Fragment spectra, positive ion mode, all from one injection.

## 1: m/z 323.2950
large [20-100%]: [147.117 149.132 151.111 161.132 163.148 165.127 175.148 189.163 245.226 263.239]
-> Tentatively the lipid FA 18:2 ester of isopropanol (C21H38O2, [M+H]+). Confidence 0.63. It comes off at 4.5 min.
Annotated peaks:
  245.226 C18H29+
  175.148 C13H19+
  165.127 C11H17O+
  163.148 C12H19+
  161.132 C12H17+
  151.111 C10H15O+
  149.132 C11H17+
  147.117 C11H15+

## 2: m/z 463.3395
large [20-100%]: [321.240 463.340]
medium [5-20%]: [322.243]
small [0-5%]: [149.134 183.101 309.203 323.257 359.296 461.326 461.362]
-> Best ion formula, uncertain: C26H48NaO5+. This scan alone may not settle the call. Confidence 0.78. It comes off at 4.5 min.
Annotated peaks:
  463.340 C26H48NaO5+ (precursor)
  321.240 C18H34NaO3+
  309.203 C16H30NaO4+
  183.101 C10H15O3+

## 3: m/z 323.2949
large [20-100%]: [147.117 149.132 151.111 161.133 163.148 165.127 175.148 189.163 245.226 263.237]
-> Tentatively the lipid FA 18:2 ester of isopropanol (C21H38O2, [M+H]+). Confidence 0.63. It comes off at 4.5 min.
Annotated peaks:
  263.237 C18H31O+
  245.226 C18H29+
  175.148 C13H19+
  165.127 C11H17O+
  163.148 C12H19+
  161.133 C12H17+
  151.111 C10H15O+
  149.132 C11H17+
  147.117 C11H15+

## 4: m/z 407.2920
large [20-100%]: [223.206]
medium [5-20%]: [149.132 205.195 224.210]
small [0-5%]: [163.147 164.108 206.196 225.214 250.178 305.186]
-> Ranked ion formulas (unconfirmed): C21H44O5P+ (52% of fragment height); C23H39N2O4+ (49% of fragment height). Fragments with one fitting formula: 149.132 C11H17+. It comes off at 4.5 min.

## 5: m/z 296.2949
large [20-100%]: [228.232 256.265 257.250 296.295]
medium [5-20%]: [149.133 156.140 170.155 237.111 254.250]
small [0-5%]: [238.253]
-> Ion formula C19H38NO+; adduct and structure open. It comes off at 4.6 min.

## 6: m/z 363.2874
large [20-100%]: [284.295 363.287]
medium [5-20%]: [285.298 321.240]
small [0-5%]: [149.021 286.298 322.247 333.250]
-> Ion formula C21H40NaO3+; adduct and structure open. This ion alone may not settle the call. It comes off at 4.6 min.

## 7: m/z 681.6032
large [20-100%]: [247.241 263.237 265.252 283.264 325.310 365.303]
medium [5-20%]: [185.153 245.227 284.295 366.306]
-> Likely formula C42H80O6 ([M+H]+, ion C42H81O6+). Confidence 0.82. It comes off at 4.7 min.
Annotated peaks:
  325.310 C21H41O2+
  283.264 C18H35O2+
  265.252 C18H33O+
  263.237 C18H31O+
  247.241 C18H31+
  245.227 C18H29+
  185.153 C11H21O2+

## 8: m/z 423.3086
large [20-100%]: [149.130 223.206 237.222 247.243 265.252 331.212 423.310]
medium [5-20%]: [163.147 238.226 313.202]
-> Best ion formula, uncertain: C23H44NaO5+. This scan alone may not settle the call. Confidence 0.69. It comes off at 4.7 min.
Annotated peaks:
  423.310 C23H44NaO5+ (precursor)
  265.252 C18H33O+
  237.222 C16H29O+
  223.206 C15H27O+

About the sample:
Acquired on: maXis
Preparation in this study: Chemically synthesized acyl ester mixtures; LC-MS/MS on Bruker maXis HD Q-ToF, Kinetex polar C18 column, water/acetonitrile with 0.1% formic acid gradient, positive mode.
Study design: Synthetic mixtures of acyl esters were made by esterification with fatty acids of different chain lengths and analysed by LC-MS/MS to create reference MS/MS spectra. These spectra support reverse metabolomics searches of public data. No biological comparison is designed.
Sample metadata: material: synthetic acyl ester mixture with fatty acid C16:0; run type: standard; method: LC-MS/MS, maXis Q-ToF, positive mode
Project: Synthetic mixtures of acyl esters
Repository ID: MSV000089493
